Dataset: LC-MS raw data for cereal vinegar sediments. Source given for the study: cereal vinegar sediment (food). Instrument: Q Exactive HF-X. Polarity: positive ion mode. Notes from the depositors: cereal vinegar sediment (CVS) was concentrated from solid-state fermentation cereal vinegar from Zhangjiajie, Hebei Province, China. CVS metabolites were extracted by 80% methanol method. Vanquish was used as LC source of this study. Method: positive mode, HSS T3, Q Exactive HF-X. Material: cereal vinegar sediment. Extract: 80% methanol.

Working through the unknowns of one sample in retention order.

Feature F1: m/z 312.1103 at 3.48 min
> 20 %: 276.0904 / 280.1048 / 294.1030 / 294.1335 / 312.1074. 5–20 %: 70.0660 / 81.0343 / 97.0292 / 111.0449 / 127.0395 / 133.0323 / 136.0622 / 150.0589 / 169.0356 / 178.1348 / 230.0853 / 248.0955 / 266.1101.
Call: Ion formula probably C14H18NO7+.

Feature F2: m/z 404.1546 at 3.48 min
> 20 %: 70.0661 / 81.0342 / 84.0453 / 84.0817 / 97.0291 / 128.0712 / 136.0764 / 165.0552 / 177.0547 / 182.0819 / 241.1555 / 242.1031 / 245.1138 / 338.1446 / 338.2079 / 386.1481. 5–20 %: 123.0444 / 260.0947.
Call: Precursor loses C6H10O5 to 242.1031. Low-mass fragments fit 136.0764 C8H10NO+, 128.0712 C6H10NO2+, 123.0444 C7H7O2+, 97.0291 C5H5O2+, 84.0817 C5H10N+, 84.0453 C4H6NO+, 81.0342 C5H5O+, 70.0661 C4H8N+. Often a marker: 136.0764 (tyrosine immonium), 84.0817 (lysine or pipecolate immonium), 84.0453 (glutamate or glutamine fragment); isomers are possible. No confident formula. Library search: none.

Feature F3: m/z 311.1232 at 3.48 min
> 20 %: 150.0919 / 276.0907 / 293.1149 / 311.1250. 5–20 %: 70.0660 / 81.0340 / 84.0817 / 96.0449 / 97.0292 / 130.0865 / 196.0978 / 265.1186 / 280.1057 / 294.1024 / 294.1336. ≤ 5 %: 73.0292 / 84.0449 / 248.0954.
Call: Likely formula C14H18N2O6 ([M+H]+, ion C14H19N2O6+).
Fragment ions: m/z 70.0660 C4H8N+; m/z 73.0292 C3H5O2+; m/z 81.0340 C5H5O+; m/z 84.0449 C4H6NO+; m/z 84.0817 C5H10N+; m/z 96.0449 C5H6NO+; m/z 97.0292 C5H5O2+; m/z 130.0865 C6H12NO2+ loss of C8H7NO4; m/z 150.0919 C9H12NO+ loss of C5H7NO5; m/z 196.0978 C10H14NO3+ loss of C4H5NO3; m/z 265.1186 C13H17N2O4+ loss of CH2O2; m/z 280.1057 C13H16N2O5+•; m/z 293.1149 C14H17N2O5+ loss of H2O; m/z 311.1250 C14H19N2O6+ precursor

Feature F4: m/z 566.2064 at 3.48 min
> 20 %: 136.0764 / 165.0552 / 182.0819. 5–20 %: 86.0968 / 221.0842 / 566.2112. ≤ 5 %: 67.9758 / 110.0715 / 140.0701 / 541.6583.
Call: Low-mass fragments fit 136.0764 C8H10NO+, 86.0968 C5H12N+. Often a marker: 136.0764 (tyrosine immonium); isomers are possible. No confident formula. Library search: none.

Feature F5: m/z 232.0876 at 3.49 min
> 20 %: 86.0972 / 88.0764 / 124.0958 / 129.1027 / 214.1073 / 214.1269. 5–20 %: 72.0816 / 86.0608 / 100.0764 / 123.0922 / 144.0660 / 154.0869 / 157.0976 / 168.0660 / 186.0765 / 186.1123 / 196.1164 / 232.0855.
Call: Low-mass fragments fit 157.0976 C7H13N2O2+, 154.0869 C8H12NO2+, 129.1027 C6H13N2O+. No confident formula. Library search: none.

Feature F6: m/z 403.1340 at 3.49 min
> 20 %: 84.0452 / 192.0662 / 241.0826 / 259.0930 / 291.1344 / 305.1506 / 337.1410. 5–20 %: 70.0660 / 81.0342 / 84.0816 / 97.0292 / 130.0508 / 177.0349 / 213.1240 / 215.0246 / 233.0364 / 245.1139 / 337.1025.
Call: Precursor loses C6H10O5 to 241.0826. Low-mass fragments fit 130.0508 C5H8NO3+, 97.0292 C5H5O2+, 84.0816 C5H10N+, 84.0452 C4H6NO+, 81.0342 C5H5O+, 70.0660 C4H8N+. Often a marker: 84.0452 (glutamate or glutamine fragment); isomers are possible. Formula candidates: C16H23N2O10+ (88% of fragment height). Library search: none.

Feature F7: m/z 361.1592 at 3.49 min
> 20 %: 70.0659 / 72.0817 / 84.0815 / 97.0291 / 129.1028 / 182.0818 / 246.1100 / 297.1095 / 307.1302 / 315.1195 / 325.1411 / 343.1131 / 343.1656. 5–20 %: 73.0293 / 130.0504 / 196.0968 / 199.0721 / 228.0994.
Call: Precursor loses C2H6O to 315.1195, 3 H2O to 307.1302. Low-mass fragments fit 130.0504 C5H8NO3+, 129.1028 C6H13N2O+, 97.0291 C5H5O2+, 84.0815 C5H10N+, 73.0293 C3H5O2+, 72.0817 C4H10N+, 70.0659 C4H8N+. Often a marker: 84.0815 (lysine or pipecolate immonium), 70.0659 (proline immonium); isomers are possible. No confident formula. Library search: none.

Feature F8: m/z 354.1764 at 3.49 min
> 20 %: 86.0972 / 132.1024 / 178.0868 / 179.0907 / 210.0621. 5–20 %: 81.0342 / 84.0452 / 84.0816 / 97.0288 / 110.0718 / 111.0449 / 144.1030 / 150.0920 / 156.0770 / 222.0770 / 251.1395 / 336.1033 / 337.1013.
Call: Low-mass fragments fit 156.0770 C6H10N3O2+, 150.0920 C9H12NO+, 144.1030 C7H14NO2+, 132.1024 C6H14NO2+, 111.0449 C6H7O2+, 110.0718 C5H8N3+, 97.0288 C5H5O2+, 86.0972 C5H12N+, 84.0816 C5H10N+, 84.0452 C4H6NO+, 81.0342 C5H5O+. Often a marker: 86.0972 (leucine or isoleucine immonium); isomers are possible. No confident formula. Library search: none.

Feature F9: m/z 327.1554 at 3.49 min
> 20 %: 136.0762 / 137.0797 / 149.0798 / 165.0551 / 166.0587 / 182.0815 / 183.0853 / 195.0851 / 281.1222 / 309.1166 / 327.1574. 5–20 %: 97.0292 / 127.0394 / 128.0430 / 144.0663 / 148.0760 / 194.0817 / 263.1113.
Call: Low-mass fragments fit 144.0663 C6H10NO3+, 136.0762 C8H10NO+, 127.0394 C6H7O3+, 97.0292 C5H5O2+. Often a marker: 136.0762 (tyrosine immonium); isomers are possible. No confident formula. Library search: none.

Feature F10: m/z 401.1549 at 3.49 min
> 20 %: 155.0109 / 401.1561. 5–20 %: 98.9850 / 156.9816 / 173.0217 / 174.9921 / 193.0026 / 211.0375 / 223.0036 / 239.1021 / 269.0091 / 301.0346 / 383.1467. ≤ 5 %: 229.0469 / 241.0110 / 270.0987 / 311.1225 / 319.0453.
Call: Precursor loses H2O to 383.1467. No confident formula. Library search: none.

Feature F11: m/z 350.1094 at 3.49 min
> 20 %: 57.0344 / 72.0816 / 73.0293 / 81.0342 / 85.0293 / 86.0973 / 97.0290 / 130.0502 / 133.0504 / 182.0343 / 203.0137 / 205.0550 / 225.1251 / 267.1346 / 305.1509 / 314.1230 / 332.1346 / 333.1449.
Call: Low-mass fragments fit 133.0504 C5H9O4+, 130.0502 C5H8NO3+, 97.0290 C5H5O2+, 86.0973 C5H12N+, 85.0293 C4H5O2+, 81.0342 C5H5O+, 73.0293 C3H5O2+, 72.0816 C4H10N+, 57.0344 C3H5O+. Often a marker: 86.0973 (leucine or isoleucine immonium); isomers are possible. No confident formula. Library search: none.

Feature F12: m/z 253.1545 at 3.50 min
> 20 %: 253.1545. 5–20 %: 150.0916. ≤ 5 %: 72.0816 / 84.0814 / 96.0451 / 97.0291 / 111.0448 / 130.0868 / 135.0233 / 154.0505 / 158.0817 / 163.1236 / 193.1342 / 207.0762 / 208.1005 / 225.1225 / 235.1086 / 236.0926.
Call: Precursor loses C2H4O2 to 193.1342. Low-mass fragments fit 163.1236 C10H15N2+, 158.0817 C7H12NO3+, 154.0505 C7H8NO3+, 130.0868 C6H12NO2+, 111.0448 C6H7O2+, 97.0291 C5H5O2+, 96.0451 C5H6NO+, 84.0814 C5H10N+, 72.0816 C4H10N+. Often a marker: 84.0814 (lysine or pipecolate immonium); isomers are possible. No confident formula. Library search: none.

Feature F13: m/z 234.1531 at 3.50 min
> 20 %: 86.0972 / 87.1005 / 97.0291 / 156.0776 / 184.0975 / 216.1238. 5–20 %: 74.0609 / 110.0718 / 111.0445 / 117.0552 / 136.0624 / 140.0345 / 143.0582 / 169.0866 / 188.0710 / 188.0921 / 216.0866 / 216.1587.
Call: Ion formula probably C10H21N2O4+. The selected precursor is its M+1 isotope peak.

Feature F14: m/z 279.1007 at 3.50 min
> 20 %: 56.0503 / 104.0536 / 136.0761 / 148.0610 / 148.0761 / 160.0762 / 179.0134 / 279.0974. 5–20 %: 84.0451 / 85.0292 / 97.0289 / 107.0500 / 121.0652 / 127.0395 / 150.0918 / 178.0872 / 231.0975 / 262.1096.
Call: Precursor loses CH4S to 231.0975. Formula candidates: C10H19N2O5S+ (80% of fragment height). Top candidate: [M+H]+ of C10H18N2O5S. Under C10H19N2O5S+: assigned ions: 179.0134 C4H7N2O4S+, 178.0872 C10H12NO2+, 150.0918 C9H12NO+, 148.0761 C9H10NO+, 148.0610 C5H10NO4+, 136.0761 C8H10NO+, 127.0395 C6H7O3+, 121.0652 C8H9O+, 107.0500 C7H7O+, 104.0536 C4H10NS+, 97.0289 C5H5O2+, 85.0292 C4H5O2+, 84.0451 C4H6NO+, 56.0503 C3H6N+. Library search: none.

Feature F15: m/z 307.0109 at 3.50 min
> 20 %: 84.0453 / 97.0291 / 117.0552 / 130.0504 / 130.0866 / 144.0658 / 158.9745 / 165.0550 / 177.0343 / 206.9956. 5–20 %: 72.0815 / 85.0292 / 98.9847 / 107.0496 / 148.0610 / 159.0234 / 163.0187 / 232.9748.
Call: Low-mass fragments fit 117.0552 C5H9O3+, 107.0496 C7H7O+, 97.0291 C5H5O2+, 85.0292 C4H5O2+, 84.0453 C4H6NO+, 72.0815 C4H10N+. Often a marker: 84.0453 (glutamate or glutamine fragment); isomers are possible. No confident formula. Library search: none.

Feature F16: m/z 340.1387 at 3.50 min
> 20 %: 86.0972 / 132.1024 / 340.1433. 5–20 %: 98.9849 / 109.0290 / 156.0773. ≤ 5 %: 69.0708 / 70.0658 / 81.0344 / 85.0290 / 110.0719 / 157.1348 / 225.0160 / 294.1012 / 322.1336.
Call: Ion formula probably C16H22NO7+.
Fragment ions: m/z 70.0658 C4H8N+; m/z 81.0344 C5H5O+; m/z 86.0972 C5H12N+; m/z 109.0290 C6H5O2+; m/z 132.1024 C6H14NO2+; m/z 340.1433 C16H22NO7+ precursor

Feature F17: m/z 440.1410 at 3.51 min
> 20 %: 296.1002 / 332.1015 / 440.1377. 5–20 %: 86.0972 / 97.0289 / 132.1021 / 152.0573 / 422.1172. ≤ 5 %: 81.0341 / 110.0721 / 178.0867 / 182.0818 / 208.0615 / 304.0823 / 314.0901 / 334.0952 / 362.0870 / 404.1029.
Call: Low-mass fragments fit 97.0289 C5H5O2+, 86.0972 C5H12N+. No confident formula. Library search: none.

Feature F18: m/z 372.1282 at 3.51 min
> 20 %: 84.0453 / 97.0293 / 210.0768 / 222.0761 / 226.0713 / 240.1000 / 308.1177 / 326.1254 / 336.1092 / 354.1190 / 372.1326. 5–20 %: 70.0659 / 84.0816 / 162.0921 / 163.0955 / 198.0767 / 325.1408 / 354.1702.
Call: Likely formula C16H21NO9 ([M+H]+, ion C16H22NO9+).
Fragment ions: m/z 70.0659 C4H8N+; m/z 84.0453 C4H6NO+; m/z 84.0816 C5H10N+; m/z 97.0293 C5H5O2+; m/z 162.0921 C10H12NO+; m/z 198.0767 C9H12NO4+ loss of C7H10O5; m/z 210.0768 C10H12NO4+ loss of C6H10O5; m/z 222.0761 C11H12NO4+ loss of C5H10O5; m/z 226.0713 C10H12NO5+ loss of C6H10O4; m/z 240.1000 C12H16O5+•; m/z 326.1254 C15H20NO7+ loss of CH2O2; m/z 336.1092 C16H18NO7+ loss of 2 H2O; m/z 354.1190 C16H20NO8+ loss of H2O; m/z 372.1326 C16H22NO9+ precursor

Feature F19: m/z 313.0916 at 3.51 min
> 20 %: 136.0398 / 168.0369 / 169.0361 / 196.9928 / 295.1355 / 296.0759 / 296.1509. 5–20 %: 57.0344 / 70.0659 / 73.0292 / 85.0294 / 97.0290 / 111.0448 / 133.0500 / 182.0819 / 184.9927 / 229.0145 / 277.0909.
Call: Low-mass fragments fit 111.0448 C6H7O2+, 97.0290 C5H5O2+, 85.0294 C4H5O2+, 73.0292 C3H5O2+, 70.0659 C4H8N+, 57.0344 C3H5O+. No confident formula. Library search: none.

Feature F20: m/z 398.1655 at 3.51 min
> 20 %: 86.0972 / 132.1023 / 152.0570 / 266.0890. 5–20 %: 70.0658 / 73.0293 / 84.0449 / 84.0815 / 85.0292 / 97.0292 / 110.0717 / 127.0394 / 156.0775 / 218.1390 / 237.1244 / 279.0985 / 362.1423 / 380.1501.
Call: Low-mass fragments fit 156.0775 C6H10N3O2+, 132.1023 C6H14NO2+, 127.0394 C6H7O3+, 110.0717 C5H8N3+, 97.0292 C5H5O2+, 86.0972 C5H12N+, 85.0292 C4H5O2+, 84.0815 C5H10N+, 84.0449 C4H6NO+, 73.0293 C3H5O2+, 70.0658 C4H8N+. Often a marker: 86.0972 (leucine or isoleucine immonium); isomers are possible. No confident formula. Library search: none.

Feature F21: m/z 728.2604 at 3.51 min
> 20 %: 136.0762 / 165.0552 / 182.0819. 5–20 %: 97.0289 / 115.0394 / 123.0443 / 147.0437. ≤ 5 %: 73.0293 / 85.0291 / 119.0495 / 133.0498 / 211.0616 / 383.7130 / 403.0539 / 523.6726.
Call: Formula candidates: C29H46NO20+ (87% of fragment height). Under C29H46NO20+: peaks explained: 182.0819 C9H12NO3+, 165.0552 C9H9O3+, 133.0498 C5H9O4+, 123.0443 C7H7O2+, 115.0394 C5H7O3+, 97.0289 C5H5O2+, 85.0291 C4H5O2+. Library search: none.

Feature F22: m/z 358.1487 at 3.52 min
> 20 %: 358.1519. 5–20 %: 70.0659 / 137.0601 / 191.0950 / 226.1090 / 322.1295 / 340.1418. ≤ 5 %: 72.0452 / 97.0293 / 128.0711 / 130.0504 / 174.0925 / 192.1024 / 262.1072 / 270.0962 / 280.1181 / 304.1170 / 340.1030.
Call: Ion formula probably C16H24NO8+. This scan alone may not settle the call.
Fragment ions: m/z 70.0659 C4H8N+; m/z 72.0452 C3H6NO+; m/z 97.0293 C5H5O2+; m/z 128.0711 C6H10NO2+; m/z 130.0504 C5H8NO3+; m/z 137.0601 C8H9O2+; m/z 174.0925 C11H12NO+ loss of C5H12O7; m/z 191.0950 C11H13NO2+•; m/z 192.1024 C11H14NO2+ loss of C5H10O6; m/z 226.1090 C11H16NO4+ loss of C5H8O4; m/z 280.1181 C14H18NO5+ loss of C2H6O3; m/z 304.1170 C13H20O8+•; m/z 322.1295 C16H20NO6+ loss of 2 H2O; m/z 340.1418 C16H22NO7+ loss of H2O; m/z 358.1519 C16H24NO8+ precursor

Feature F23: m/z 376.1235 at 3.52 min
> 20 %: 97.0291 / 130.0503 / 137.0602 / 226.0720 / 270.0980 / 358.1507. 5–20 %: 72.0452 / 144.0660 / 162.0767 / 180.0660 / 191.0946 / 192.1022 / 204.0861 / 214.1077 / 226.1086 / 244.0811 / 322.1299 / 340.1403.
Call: Low-mass fragments fit 144.0660 C6H10NO3+, 130.0503 C5H8NO3+, 97.0291 C5H5O2+, 72.0452 C3H6NO+. No confident formula. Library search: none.

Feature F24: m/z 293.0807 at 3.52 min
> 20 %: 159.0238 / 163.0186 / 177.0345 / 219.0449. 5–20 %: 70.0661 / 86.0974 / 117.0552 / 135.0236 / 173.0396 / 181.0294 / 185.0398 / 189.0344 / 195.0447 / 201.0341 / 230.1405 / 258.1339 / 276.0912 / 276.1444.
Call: Ion formula probably C18H13O4+.
Fragment ions: m/z 195.0447 C13H7O2+ loss of C5H6O2

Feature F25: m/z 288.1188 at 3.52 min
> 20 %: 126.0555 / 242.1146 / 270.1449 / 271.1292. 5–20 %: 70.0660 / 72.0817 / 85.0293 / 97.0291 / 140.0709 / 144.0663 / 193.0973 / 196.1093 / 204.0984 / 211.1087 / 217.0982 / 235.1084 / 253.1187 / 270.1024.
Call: Precursor loses CH2O2 to 242.1146. Low-mass fragments fit 144.0663 C6H10NO3+, 126.0555 C6H8NO2+, 97.0291 C5H5O2+, 85.0293 C4H5O2+, 72.0817 C4H10N+, 70.0660 C4H8N+. Often a marker: 70.0660 (proline immonium); isomers are possible. No confident formula. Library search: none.
